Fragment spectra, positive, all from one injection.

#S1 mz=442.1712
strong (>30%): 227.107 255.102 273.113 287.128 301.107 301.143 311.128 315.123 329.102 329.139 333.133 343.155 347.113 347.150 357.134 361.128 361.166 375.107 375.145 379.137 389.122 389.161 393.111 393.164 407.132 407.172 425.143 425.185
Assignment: C20H28NO10+; most likely C20H24O10 as [M+NH4]+. No structure assigned. Retention time: 5.3 min.
Peak assignments: 227.107 C15H15O2+; 273.113 C16H17O4+; 287.128 C17H19O4+; 301.107 C17H17O5+; 301.143 C18H21O4+; 311.128 C19H19O4+; 315.123 C18H19O5+; 329.102 C18H17O6+; 329.139 C19H21O5+; 333.133 C18H21O6+; 347.113 C18H19O7+ loss of C2H9NO3; 347.150 C19H23O6+ loss of CH5NO4; 361.128 C19H21O7+ loss of CH7NO3; 375.107 C19H19O8+ loss of CH9NO2; 389.122 C20H21O8+ loss of 2 H2O + NH3; 407.132 C20H23O9+ loss of H2O + NH3; 425.143 C20H25O10+ loss of NH3

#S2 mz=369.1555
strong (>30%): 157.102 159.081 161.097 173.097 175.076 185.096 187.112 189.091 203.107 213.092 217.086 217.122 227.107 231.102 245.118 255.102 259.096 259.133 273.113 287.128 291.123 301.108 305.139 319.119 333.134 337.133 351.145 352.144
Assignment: C18H25O8+; most likely C18H24O8 as [M+H]+. No structure assigned. Retention time: 5.3 min.
Peak assignments: 157.102 C12H13+; 159.081 C11H11O+; 161.097 C11H13O+; 173.097 C12H13O+; 175.076 C11H11O2+; 185.096 C13H13O+; 187.112 C13H15O+; 189.091 C12H13O2+; 203.107 C13H15O2+; 217.086 C13H13O3+; 217.122 C14H17O2+; 227.107 C15H15O2+; 231.102 C14H15O3+; 245.118 C15H17O3+; 255.102 C16H15O3+; 259.096 C15H15O4+; 259.133 C16H19O3+; 273.113 C16H17O4+ loss of C2H8O4; 287.128 C17H19O4+ loss of CH6O4; 291.123 C16H19O5+ loss of C2H6O3; 301.108 C17H17O5+ loss of CH8O3; 305.139 C17H21O5+ loss of CH2O2 + H2O; 319.119 C17H19O6+ loss of CH6O2; 333.134 C18H21O6+ loss of 2 H2O; 351.145 C18H23O7+ loss of H2O

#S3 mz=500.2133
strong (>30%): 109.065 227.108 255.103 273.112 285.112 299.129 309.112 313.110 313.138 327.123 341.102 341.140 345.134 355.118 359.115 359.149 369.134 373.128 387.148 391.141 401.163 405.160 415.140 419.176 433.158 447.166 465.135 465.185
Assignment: Composition C23H34NO11+; not identified further. This scan alone may not settle the call. Retention time: 5.2 min.
Peak assignments: 109.065 C7H9O+; 227.108 C15H15O2+; 255.103 C19H13N+•; 273.112 C16H17O4+; 341.140 C20H21O5+; 355.118 C20H19O6+; 359.149 C20H23O6+; 369.134 C21H21O6+; 373.128 C20H21O7+; 415.140 C22H23O8+ loss of CH11NO3; 433.158 C18H27NO11+•; 447.166 C23H27O9+ loss of 2 H2O + NH3

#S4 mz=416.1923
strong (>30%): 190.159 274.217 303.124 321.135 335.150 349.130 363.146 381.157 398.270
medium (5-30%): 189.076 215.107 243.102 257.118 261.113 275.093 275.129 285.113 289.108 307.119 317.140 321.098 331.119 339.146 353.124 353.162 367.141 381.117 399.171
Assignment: Composition C19H30NO9+; not identified further. Retention time: 5.4 min.
Peak assignments: 189.076 C8H13O5+; 190.159 C13H20N+; 215.107 C14H15O2+; 257.118 C16H17O3+; 275.129 C16H19O4+; 285.113 C17H17O4+; 289.108 C16H17O5+; 303.124 C17H19O5+; 307.119 C16H19O6+; 317.140 C18H21O5+ loss of CH9NO4; 321.098 C16H17O7+ loss of C3H13NO2; 321.135 C17H21O6+ loss of C2H9NO3; 331.119 C18H19O6+ loss of CH11NO3; 335.150 C18H23O6+ loss of CH7NO3; 339.146 C17H23O7+ loss of C2H7NO2; 353.124 C17H21O8+ loss of C2H9NO

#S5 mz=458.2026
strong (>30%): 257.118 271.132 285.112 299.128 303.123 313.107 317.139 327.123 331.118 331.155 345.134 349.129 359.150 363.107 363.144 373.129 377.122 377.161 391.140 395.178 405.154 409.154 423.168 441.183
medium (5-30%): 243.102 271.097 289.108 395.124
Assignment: Composition C21H32NO10+; not identified further. Retention time: 5.5 min.
Peak assignments: 243.102 C15H15O3+; 299.128 C18H19O4+; 313.107 C18H17O5+; 317.139 C18H21O5+; 327.123 C19H19O5+; 331.118 C18H19O6+; 331.155 C19H23O5+; 345.134 C19H21O6+; 349.129 C18H21O7+; 359.150 C20H23O6+ loss of CH9NO4; 363.107 C18H19O8+ loss of C3H13NO2; 363.144 C19H23O7+ loss of C2H9NO3; 373.129 C20H21O7+ loss of CH11NO3; 377.122 C19H21O8+ loss of C2H11NO2; 377.161 C20H25O7+ loss of CH7NO3; 391.140 C20H23O8+ loss of CH9NO2; 405.154 C21H25O8+ loss of 2 H2O + NH3

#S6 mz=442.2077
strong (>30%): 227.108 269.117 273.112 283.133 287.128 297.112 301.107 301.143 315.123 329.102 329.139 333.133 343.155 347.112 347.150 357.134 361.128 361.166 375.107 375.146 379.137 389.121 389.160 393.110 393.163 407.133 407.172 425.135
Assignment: Composition C21H32NO9+; not identified further. Retention time: 5.3 min.
Peak assignments: 227.108 C15H15O2+; 283.133 C18H19O3+; 297.112 C18H17O4+; 301.143 C18H21O4+; 315.123 C18H19O5+; 329.102 C18H17O6+; 329.139 C19H21O5+; 333.133 C18H21O6+; 343.155 C20H23O5+ loss of CH9NO4; 347.112 C18H19O7+ loss of C3H13NO2; 347.150 C19H23O6+ loss of C2H9NO3; 357.134 C20H21O6+ loss of CH11NO3; 361.128 C19H21O7+ loss of C2H11NO2; 361.166 C20H25O6+ loss of CH7NO3; 375.146 C20H23O7+ loss of CH9NO2; 389.160 C21H25O7+ loss of 2 H2O + NH3; 407.172 C21H27O8+ loss of H2O + NH3

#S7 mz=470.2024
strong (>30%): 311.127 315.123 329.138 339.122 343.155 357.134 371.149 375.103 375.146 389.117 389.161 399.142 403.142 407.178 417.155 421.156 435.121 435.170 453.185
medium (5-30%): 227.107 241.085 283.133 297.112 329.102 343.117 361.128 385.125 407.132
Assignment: Composition C22H32NO10+; not identified further. Retention time: 5.1 min.
Peak assignments: 227.107 C15H15O2+; 241.085 C15H13O3+; 311.127 C19H19O4+; 329.138 C19H21O5+; 339.122 C20H19O5+; 343.117 C19H19O6+; 343.155 C20H23O5+; 357.134 C20H21O6+; 361.128 C19H21O7+; 371.149 C21H23O6+ loss of CH9NO4; 389.161 C21H25O7+ loss of CH7NO3; 399.142 C22H23O7+ loss of H9NO3; 407.132 C20H23O9+ loss of C2H9NO; 407.178 C17H29NO10+•; 417.155 C22H25O8+ loss of 2 H2O + NH3

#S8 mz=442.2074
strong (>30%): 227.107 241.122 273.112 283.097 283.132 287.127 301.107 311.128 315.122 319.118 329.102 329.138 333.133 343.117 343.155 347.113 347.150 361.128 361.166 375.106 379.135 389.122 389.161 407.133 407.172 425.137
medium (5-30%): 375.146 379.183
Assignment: Composition C21H32NO9+; not identified further. Retention time: 5.0 min.
Peak assignments: 227.107 C15H15O2+; 241.122 C16H17O2+; 283.132 C18H19O3+; 311.128 C19H19O4+; 315.122 C18H19O5+; 329.102 C18H17O6+; 329.138 C19H21O5+; 333.133 C18H21O6+; 343.117 C19H19O6+ loss of C2H13NO3; 343.155 C20H23O5+ loss of CH9NO4; 347.113 C18H19O7+ loss of C3H13NO2; 347.150 C19H23O6+ loss of C2H9NO3; 361.128 C19H21O7+ loss of C2H11NO2; 361.166 C20H25O6+ loss of CH7NO3; 375.146 C20H23O7+ loss of CH9NO2; 389.161 C21H25O7+ loss of 2 H2O + NH3; 407.172 C21H27O8+ loss of H2O + NH3

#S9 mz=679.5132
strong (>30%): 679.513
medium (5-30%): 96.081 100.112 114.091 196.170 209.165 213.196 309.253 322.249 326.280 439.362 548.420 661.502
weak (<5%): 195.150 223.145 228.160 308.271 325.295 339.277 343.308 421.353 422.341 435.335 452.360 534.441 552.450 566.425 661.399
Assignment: C36H67N6O6+; most likely C36H66N6O6 as [M+H]+. No structure assigned. Retention time: 5.3 min.
Peak assignments: 96.081 C6H10N+; 100.112 C6H14N+; 114.091 C6H12NO+; 195.150 C11H19N2O+; 196.170 C12H22NO+; 209.165 C12H21N2O+; 213.196 C12H25N2O+; 223.145 C12H19N2O2+; 228.160 C12H22NO3+; 308.271 C18H34N3O+; 309.253 C18H33N2O2+; 322.249 C18H32N3O2+; 325.295 C18H37N4O+; 326.280 C18H36N3O2+; 343.308 C18H39N4O2+; 452.360 C24H46N5O3+; 534.441 C35H56N3O+; 661.502 C36H65N6O5+ loss of H2O; 679.513 precursor

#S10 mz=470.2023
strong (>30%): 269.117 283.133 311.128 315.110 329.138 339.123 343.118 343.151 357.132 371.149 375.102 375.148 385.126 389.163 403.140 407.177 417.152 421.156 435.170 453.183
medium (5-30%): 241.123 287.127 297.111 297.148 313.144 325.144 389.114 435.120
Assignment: Composition C22H32NO10+; not identified further. Retention time: 5.2 min.

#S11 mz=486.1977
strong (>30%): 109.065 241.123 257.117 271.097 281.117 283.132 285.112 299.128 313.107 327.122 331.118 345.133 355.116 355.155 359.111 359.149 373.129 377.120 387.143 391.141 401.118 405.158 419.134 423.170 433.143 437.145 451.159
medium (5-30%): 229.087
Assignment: C22H32NO11+; most likely C22H28O11 as [M+NH4]+. No structure assigned. This scan alone may not settle the call. Retention time: 5.1 min.
Peak assignments: 109.065 C7H9O+; 229.087 C14H13O3+; 241.123 C16H17O2+; 257.117 C16H17O3+; 327.122 C19H19O5+; 345.133 C19H21O6+; 355.116 C20H19O6+; 355.155 C21H23O5+; 359.111 C19H19O7+; 359.149 C20H23O6+; 373.129 C20H21O7+; 387.143 C21H23O7+ loss of CH9NO4; 391.141 C20H23O8+ loss of C2H9NO3; 419.134 C21H23O9+ loss of CH9NO2; 437.145 C21H25O10+ loss of CH7NO; 451.159 C22H27O10+ loss of H2O + NH3

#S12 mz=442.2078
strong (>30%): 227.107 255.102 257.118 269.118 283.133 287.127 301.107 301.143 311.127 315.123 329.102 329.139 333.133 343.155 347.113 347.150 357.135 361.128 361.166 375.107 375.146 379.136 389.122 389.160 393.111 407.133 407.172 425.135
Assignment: C21H32NO9+; most likely C21H28O9 as [M+NH4]+. No structure assigned. Retention time: 5.2 min.
Peak assignments: 227.107 C15H15O2+; 283.133 C18H19O3+; 301.143 C18H21O4+; 311.127 C19H19O4+; 315.123 C18H19O5+; 329.102 C18H17O6+; 329.139 C19H21O5+; 333.133 C18H21O6+; 343.155 C20H23O5+ loss of CH9NO4; 347.113 C18H19O7+ loss of C3H13NO2; 347.150 C19H23O6+ loss of C2H9NO3; 357.135 C20H21O6+ loss of CH11NO3; 361.128 C19H21O7+ loss of C2H11NO2; 361.166 C20H25O6+ loss of CH7NO3; 375.146 C20H23O7+ loss of CH9NO2; 389.160 C21H25O7+ loss of 2 H2O + NH3

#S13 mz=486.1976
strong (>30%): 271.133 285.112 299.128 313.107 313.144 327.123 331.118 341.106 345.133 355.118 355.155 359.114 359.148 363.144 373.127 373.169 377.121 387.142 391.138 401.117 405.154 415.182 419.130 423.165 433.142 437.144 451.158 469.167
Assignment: Composition C22H32NO11+; not identified further. Retention time: 5.4 min.
Peak assignments: 271.133 C17H19O3+; 313.144 C19H21O4+; 327.123 C19H19O5+; 345.133 C19H21O6+; 355.118 C20H19O6+; 355.155 C21H23O5+; 359.114 C19H19O7+; 359.148 C20H23O6+; 363.144 C19H23O7+; 373.127 C20H21O7+; 391.138 C20H23O8+ loss of C2H9NO3; 405.154 C21H25O8+ loss of CH7NO3; 415.182 C19H29NO9+•; 423.165 C21H27O9+ loss of CH5NO2; 437.144 C21H25O10+ loss of CH7NO

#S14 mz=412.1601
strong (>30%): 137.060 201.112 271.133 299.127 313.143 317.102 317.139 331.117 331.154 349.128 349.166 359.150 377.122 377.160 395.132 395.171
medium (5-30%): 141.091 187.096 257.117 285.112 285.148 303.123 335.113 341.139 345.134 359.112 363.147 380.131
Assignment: C19H26NO9+; most likely C19H22O9 as [M+NH4]+. No structure assigned. Retention time: 5.1 min.
Peak assignments: 137.060 C8H9O2+; 141.091 C8H13O2+; 187.096 C9H15O4+; 201.112 C10H17O4+; 257.117 C16H17O3+; 271.133 C17H19O3+; 285.112 C17H17O4+; 285.148 C18H21O3+; 299.127 C18H19O4+; 303.123 C17H19O5+; 317.102 C17H17O6+ loss of C2H9NO3; 317.139 C18H21O5+ loss of CH5NO4; 331.117 C18H19O6+ loss of CH7NO3; 335.113 C17H19O7+ loss of C2H7NO2; 349.128 C18H21O7+ loss of CH5NO2; 359.112 C19H19O7+ loss of 2 H2O + NH3; 377.122 C19H21O8+ loss of H2O + NH3; 395.132 C19H23O9+ loss of NH3

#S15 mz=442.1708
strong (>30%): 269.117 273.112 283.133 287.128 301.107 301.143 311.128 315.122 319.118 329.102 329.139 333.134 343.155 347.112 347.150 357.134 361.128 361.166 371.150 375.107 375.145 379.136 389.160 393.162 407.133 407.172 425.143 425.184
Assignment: C20H28NO10+; most likely C20H24O10 as [M+NH4]+. No structure assigned. Retention time: 5.4 min.
Peak assignments: 269.117 C17H17O3+; 273.112 C16H17O4+; 283.133 C18H19O3+; 287.128 C17H19O4+; 301.107 C17H17O5+; 301.143 C18H21O4+; 311.128 C19H19O4+; 315.122 C18H19O5+; 319.118 C17H19O6+; 329.102 C18H17O6+; 329.139 C19H21O5+; 333.134 C18H21O6+; 347.112 C18H19O7+ loss of C2H9NO3; 347.150 C19H23O6+ loss of CH5NO4; 361.128 C19H21O7+ loss of CH7NO3; 375.107 C19H19O8+ loss of CH9NO2; 407.133 C20H23O9+ loss of H2O + NH3; 425.143 C20H25O10+ loss of NH3

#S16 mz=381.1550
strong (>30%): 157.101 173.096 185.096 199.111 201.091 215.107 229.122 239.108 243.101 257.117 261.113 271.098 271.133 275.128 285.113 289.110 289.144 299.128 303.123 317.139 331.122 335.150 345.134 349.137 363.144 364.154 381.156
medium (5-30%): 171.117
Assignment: C19H25O8+; most likely C19H24O8 as [M+H]+. No structure assigned. Retention time: 5.2 min.
Peak assignments: 157.101 C12H13+; 171.117 C13H15+; 173.096 C12H13O+; 185.096 C13H13O+; 199.111 C14H15O+; 201.091 C13H13O2+; 215.107 C14H15O2+; 229.122 C15H17O2+; 239.108 C16H15O2+; 243.101 C15H15O3+; 257.117 C16H17O3+; 261.113 C15H17O4+; 271.133 C17H19O3+; 275.128 C16H19O4+; 285.113 C17H17O4+ loss of C2H8O4; 289.144 C17H21O4+ loss of C2H4O4; 299.128 C18H19O4+ loss of CH6O4; 303.123 C17H19O5+ loss of C2H6O3; 317.139 C18H21O5+ loss of CH2O2 + H2O; 335.150 C18H23O6+ loss of CH2O2; 345.134 C19H21O6+ loss of 2 H2O; 363.144 C19H23O7+ loss of H2O; 381.156 precursor

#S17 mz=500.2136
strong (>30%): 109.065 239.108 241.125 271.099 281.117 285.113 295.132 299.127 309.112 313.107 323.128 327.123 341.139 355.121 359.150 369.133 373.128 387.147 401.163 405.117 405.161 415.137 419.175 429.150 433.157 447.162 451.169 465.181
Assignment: Ion formula probably C23H34NO11+. Retention time: 5.5 min.

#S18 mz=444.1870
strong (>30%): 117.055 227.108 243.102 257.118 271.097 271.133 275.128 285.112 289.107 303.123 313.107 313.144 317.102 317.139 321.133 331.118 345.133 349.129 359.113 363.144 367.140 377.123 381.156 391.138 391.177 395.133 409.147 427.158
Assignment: C20H30NO10+; most likely C20H26O10 as [M+NH4]+. No structure assigned. Retention time: 5.3 min.
Peak assignments: 117.055 C5H9O3+; 227.108 C15H15O2+; 243.102 C15H15O3+; 271.133 C17H19O3+; 275.128 C16H19O4+; 285.112 C17H17O4+; 303.123 C17H19O5+; 313.107 C18H17O5+; 313.144 C19H21O4+; 317.102 C17H17O6+; 317.139 C18H21O5+; 321.133 C17H21O6+; 331.118 C18H19O6+; 345.133 C19H21O6+ loss of CH9NO4; 349.129 C18H21O7+ loss of C2H9NO3; 359.113 C19H19O7+ loss of CH11NO3; 363.144 C19H23O7+ loss of CH7NO3; 367.140 C18H23O8+ loss of C2H7NO2; 377.123 C19H21O8+ loss of CH9NO2; 381.156 C19H25O8+ loss of CH5NO2; 391.138 C20H23O8+ loss of 2 H2O + NH3; 395.133 C19H23O9+ loss of CH7NO; 427.158 C20H27O10+ loss of NH3

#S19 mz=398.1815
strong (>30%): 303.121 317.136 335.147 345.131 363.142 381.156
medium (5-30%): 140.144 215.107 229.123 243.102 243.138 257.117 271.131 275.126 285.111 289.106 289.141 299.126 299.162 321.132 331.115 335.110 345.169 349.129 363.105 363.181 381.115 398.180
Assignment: Composition C19H28NO8+; not identified further. This scan alone may not settle the call. Retention time: 5.3 min.

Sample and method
Source given for the study: environmental samples
Mass spectrometer: Q Exactive
Method: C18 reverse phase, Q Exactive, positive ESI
Extract: solid phase extraction (PPL), methanol
Material: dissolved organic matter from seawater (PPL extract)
Study: Lab ETNP 2017 and 2018
Keywords: DOM, marine metabolomes
